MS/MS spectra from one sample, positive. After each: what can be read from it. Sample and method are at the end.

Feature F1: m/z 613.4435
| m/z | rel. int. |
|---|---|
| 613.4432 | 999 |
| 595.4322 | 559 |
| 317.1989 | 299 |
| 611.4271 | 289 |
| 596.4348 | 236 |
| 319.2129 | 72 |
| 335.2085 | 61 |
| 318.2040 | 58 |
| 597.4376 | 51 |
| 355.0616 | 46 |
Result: Tentative formulas, best first: C33H61N2O8+ (score 0.88, explains 62%). If right, neutral C33H60N2O8, [M+H]+. Mass differences fit H2O to 595.4322. Retention 6.6 min.

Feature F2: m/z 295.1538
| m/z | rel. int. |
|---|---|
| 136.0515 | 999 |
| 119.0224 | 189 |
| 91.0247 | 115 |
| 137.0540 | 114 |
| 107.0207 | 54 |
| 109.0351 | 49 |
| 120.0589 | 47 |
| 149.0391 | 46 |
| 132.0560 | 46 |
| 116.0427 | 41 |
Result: Tentative formulas, best first: C16H23O5+ (score 0.09, explains 29%). Retention 2.3 min.

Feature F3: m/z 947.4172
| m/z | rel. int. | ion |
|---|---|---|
| 155.0482 | 999 | C11H7O+ |
| 241.0926 | 358 | C8H17O8+ |
| 327.1349 | 153 |  |
| 156.0508 | 95 |  |
| 173.0616 | 91 |  |
| 259.1046 | 77 |  |
| 69.0005 | 67 |  |
| 413.1746 | 60 | C27H25O4+ |
| 345.1427 | 52 |  |
| 242.0961 | 43 |  |
Result: Tentative composition C44H67O22+. Another ion of the same compound would help confirm this. Retention 5.5 min.

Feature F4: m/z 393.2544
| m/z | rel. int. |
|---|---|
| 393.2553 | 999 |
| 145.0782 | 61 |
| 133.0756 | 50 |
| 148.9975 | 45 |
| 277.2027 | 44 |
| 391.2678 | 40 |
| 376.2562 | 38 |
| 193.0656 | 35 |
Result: Ion formula C25H33N2O2+; adduct and structure open. This scan alone may not settle the call. Retention 4.8 min.

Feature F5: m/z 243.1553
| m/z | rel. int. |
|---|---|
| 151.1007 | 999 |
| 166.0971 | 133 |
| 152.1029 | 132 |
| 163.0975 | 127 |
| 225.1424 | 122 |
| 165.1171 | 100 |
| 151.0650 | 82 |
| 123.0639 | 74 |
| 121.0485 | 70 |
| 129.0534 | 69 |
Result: Fragments with one fitting formula: 166.0971 C8H12N3O+. Retention 0.9 min.

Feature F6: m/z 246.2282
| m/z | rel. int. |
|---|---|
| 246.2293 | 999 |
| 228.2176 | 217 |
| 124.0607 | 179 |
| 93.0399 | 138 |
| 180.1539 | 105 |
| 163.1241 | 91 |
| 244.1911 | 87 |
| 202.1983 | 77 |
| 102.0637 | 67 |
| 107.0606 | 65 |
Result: Mass differences fit H2O to 228.2176. Retention 3.8 min.

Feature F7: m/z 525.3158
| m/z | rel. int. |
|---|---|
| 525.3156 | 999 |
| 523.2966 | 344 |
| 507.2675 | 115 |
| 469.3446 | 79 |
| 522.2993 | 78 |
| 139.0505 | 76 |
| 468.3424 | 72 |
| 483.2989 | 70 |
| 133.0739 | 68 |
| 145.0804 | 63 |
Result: Fragments with one fitting formula: 139.0505 C6H7N2O2+. Retention 4.2 min.

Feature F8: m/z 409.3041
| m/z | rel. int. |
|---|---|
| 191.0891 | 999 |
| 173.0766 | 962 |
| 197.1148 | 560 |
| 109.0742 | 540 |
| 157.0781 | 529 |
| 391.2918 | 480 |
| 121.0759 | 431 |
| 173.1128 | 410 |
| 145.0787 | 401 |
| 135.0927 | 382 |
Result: Mass differences fit H2O to 391.2918. Fragments with one fitting formula: 121.0759 C7H9N2+. Retention 6.4 min.

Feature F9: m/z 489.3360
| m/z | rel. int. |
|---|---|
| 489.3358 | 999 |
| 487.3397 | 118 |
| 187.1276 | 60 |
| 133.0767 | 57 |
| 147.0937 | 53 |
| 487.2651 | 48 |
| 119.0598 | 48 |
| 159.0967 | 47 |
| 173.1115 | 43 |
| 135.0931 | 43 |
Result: Unknown. Retention 4.3 min.

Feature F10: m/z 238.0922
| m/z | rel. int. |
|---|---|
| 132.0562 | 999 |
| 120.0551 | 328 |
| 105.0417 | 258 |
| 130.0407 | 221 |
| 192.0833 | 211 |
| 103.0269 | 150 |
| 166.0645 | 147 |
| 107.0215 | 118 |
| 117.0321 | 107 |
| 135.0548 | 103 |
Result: Fragments with one fitting formula: 135.0548 C7H7N2O+, 120.0551 C6H6N3+. Retention 1.0 min.

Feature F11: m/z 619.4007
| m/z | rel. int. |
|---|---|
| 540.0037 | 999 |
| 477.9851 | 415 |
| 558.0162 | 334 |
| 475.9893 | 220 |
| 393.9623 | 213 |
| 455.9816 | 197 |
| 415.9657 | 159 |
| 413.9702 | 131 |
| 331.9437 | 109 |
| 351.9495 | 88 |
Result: Tentative composition C39H55O6+. This spectrum alone may not be enough to confirm it. Some main peaks are unassigned, so the spectrum may be mixed. Retention 5.7 min.

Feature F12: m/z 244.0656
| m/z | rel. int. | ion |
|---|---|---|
| 112.0234 | 999 | CH6NO5+ |
| 113.0077 | 233 |  |
| 149.0480 | 160 |  |
| 242.1435 | 154 |  |
| 118.0596 | 127 |  |
| 167.0605 | 77 |  |
| 84.0134 | 64 |  |
| 94.9947 | 64 |  |
| 121.0494 | 58 | C4H9O4+ |
| 153.0444 | 56 |  |
Result: Tentative composition C7H10N5O5+. Retention 0.3 min.

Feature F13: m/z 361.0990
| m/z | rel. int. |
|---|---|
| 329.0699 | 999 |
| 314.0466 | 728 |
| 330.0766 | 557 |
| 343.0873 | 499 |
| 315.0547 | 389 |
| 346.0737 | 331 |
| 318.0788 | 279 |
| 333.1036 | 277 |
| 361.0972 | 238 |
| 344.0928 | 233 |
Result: Mass differences fit H2O to 343.0873, CO to 333.1036. Retention 4.7 min.

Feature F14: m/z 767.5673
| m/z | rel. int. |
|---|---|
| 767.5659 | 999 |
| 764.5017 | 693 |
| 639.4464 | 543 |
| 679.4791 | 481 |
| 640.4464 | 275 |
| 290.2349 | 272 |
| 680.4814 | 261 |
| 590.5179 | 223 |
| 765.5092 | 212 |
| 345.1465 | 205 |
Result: Unassigned. Retention 7.0 min.

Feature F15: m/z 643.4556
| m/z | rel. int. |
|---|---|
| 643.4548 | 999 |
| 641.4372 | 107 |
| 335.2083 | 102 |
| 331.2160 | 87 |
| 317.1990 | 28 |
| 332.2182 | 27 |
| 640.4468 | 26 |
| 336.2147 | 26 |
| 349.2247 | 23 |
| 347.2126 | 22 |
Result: Unknown. Retention 6.7 min.

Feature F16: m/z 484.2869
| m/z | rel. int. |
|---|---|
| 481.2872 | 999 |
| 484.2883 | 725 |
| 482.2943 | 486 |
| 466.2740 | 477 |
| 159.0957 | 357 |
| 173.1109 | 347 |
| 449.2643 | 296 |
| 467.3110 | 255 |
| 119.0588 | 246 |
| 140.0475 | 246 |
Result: No confident match or formula. Retention 3.9 min.

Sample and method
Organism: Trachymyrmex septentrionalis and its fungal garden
MS platform: impact HD
Material: diseased trash pile
Extract: dichloromethane:methanol 2:1
Latitude and longitude as deposited: 34.58 N, 78.45 W
Title: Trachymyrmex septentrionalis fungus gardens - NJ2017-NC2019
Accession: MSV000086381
